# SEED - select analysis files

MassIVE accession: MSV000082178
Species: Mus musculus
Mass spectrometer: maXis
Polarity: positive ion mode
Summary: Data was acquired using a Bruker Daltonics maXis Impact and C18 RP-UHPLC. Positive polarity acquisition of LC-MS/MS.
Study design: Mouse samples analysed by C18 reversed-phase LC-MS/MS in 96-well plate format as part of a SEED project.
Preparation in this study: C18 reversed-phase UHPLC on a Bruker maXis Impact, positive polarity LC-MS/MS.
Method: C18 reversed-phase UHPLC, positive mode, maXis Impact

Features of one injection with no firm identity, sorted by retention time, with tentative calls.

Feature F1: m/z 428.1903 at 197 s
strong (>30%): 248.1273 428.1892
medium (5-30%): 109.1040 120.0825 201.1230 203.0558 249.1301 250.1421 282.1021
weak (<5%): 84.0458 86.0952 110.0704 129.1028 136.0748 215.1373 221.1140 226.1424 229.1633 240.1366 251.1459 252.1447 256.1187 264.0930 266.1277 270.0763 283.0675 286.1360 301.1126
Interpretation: C18H31NNaO9+; most likely C18H31NO9 as [M+Na]+. No structure assigned. Estimated probability 0.86.
Peaks:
- 136.0748 = C6H11NNaO+
- 203.0558 = C8H11O6+
- 226.1424 = C10H21NNaO3+
- 248.1273 = C12H19NNaO3+
- 250.1421 = C12H21NNaO3+
- 428.1892 = precursor

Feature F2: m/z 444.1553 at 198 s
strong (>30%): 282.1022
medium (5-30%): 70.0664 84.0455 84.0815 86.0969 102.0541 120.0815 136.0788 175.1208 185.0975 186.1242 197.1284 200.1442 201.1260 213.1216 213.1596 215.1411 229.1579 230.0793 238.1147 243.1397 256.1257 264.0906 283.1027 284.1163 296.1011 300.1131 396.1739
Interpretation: Mass differences fit C6H10O5 to 282.1022, C6H12O6 to 264.0906. Small ions: 120.0815 C8H10N+, 86.0969 C5H12N+, 84.0815 C5H10N+, 84.0455 C4H6NO+, 70.0664 C4H8N+. Formula: undetermined. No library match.

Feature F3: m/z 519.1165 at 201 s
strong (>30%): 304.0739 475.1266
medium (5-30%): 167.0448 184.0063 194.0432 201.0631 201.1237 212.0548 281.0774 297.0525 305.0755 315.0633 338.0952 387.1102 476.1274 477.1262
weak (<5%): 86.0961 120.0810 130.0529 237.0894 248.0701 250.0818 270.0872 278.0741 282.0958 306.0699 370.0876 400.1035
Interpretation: C20H24N4NaO9S+; most likely C20H24N4O9S as [M+Na]+. No structure assigned. Likely class: Carboxylic acids and derivatives. Another ion of the same compound would help confirm this. Estimated probability 0.73.
Peaks:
- 120.0810 = C8H10N+
- 167.0448 = C7H7N2O3+
- 184.0063 = C7H6NO3S+
- 194.0432 = C7H9NNaO4+
- 201.1237 = C9H17N2O3+
- 475.1266 = C19H24N4NaO7S+ (loss of CO2)

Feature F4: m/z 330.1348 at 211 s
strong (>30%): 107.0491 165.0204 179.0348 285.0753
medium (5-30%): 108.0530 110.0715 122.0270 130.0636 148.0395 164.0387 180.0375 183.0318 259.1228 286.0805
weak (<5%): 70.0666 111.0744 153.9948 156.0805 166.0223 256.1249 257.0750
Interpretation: Ion formula probably C18H20NO5+. Estimated probability 0.67.
Peaks:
- 107.0491 = C7H7O+
- 148.0395 = C8H6NO2+
- 156.0805 = C11H10N+
- 179.0348 = C9H7O4+
- 285.0753 = C16H13O5+ (loss of C2H7N)
Candidates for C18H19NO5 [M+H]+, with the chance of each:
- 15% CN(C)Cc1c(O)cc2c(c1O)C(=O)CC(c1ccc(O)cc1)O2 (in silico)
- 85% none of these

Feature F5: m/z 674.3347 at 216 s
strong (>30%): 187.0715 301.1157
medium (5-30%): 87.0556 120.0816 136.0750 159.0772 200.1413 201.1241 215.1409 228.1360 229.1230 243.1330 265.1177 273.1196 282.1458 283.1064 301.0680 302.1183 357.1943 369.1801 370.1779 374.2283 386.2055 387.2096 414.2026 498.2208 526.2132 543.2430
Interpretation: Small ions: 120.0816 C8H10N+, 87.0556 C3H7N2O+. Formula: undetermined. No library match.

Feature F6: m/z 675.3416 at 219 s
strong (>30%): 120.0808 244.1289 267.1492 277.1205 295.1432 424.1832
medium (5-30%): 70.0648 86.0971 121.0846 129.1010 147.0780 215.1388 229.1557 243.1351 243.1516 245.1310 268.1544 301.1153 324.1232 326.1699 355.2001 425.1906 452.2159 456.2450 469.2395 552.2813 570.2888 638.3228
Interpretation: Small ions: 120.0808 C8H10N+, 86.0971 C5H12N+, 70.0648 C4H8N+. Formula: undetermined. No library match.

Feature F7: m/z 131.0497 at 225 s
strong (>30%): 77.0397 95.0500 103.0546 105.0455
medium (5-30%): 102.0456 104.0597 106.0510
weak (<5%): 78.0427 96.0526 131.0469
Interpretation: Ion formula probably C9H7O+. May be an in-source fragment.

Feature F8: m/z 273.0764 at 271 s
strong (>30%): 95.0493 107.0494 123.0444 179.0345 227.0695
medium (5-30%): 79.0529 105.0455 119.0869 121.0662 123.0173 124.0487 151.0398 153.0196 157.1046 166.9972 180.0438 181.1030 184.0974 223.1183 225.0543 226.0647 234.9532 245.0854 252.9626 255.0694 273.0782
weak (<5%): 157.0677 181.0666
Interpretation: Tentatively BIDD:ER0071, O=C1c2c(O)cc(O)cc2OCC1c1ccc(O)cc1 (C15H12O5, [M+H]+). Likely class: Isoflavonoids. Estimated probability 0.50.
Peaks:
- 95.0493 = C6H7O+
- 107.0494 = C7H7O+
- 121.0662 = C8H9O+
- 123.0444 = C7H7O2+
- 151.0398 = C8H7O3+
- 153.0196 = C7H5O4+
- 179.0345 = C9H7O4+ (loss of C6H6O)
- 181.0666 = C13H9O+ (loss of C2H4O4)
- 225.0543 = C14H9O3+ (loss of CH4O2)
- 273.0782 = precursor
Candidates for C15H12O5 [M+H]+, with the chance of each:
- 50% BIDD:ER0071, O=C1c2c(O)cc(O)cc2OCC1c1ccc(O)cc1
- 18% 6-Hydroxydihydrodaidzein, O=C1c2cc(O)c(O)cc2OCC1c1ccc(O)cc1
- 5% 8-Hydroxydihydrodaidzein, O=C1c2ccc(O)c(O)c2OCC1c1ccc(O)cc1
- 4% 7,8-dihydroxy-3-(4-hydroxyphenyl)-3,4-dihydrochromen-2-one, O=C1Oc2c(ccc(O)c2O)CC1c1ccc(O)cc1
- 23% none of these

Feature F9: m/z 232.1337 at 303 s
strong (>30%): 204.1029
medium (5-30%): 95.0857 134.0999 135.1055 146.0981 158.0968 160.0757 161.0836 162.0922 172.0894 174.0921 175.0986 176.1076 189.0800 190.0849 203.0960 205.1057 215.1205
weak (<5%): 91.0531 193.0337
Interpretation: C14H18NO2+; most likely C14H17NO2 as [M+H]+. No structure assigned. Estimated probability 0.71.
Peaks:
- 95.0857 = C7H11+
- 158.0968 = C11H12N+ (loss of C3H6O2)
- 160.0757 = C10H10NO+ (loss of C4H8O)
- 162.0922 = C10H12NO+ (loss of C4H6O)
- 174.0921 = C11H12NO+ (loss of C3H6O)
- 176.1076 = C11H14NO+ (loss of C3H4O)
- 189.0800 = C11H11NO2+•
- 204.1029 = C12H14NO2+ (loss of C2H4)
Candidates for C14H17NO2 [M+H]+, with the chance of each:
- 17% 6-ethoxy-2,2,4-trimethylquinolin-8-one, CCOC1=CC(=O)C2=NC(C)(C)C=C(C)C2=C1
- 83% none of these

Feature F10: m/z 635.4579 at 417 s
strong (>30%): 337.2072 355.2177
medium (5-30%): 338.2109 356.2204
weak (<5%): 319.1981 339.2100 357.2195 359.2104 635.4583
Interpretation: Ranked ion formulas (unconfirmed): C34H69O6P2+, score 0.33. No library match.

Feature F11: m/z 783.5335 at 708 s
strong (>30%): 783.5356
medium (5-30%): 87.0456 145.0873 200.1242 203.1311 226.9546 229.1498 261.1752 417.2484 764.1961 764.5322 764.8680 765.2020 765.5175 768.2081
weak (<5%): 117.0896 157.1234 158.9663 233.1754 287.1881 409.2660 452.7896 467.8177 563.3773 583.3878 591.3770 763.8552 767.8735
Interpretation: Small ions: 157.1234 C9H17O2+, 145.0873 C7H13O3+. Formula: undetermined. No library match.
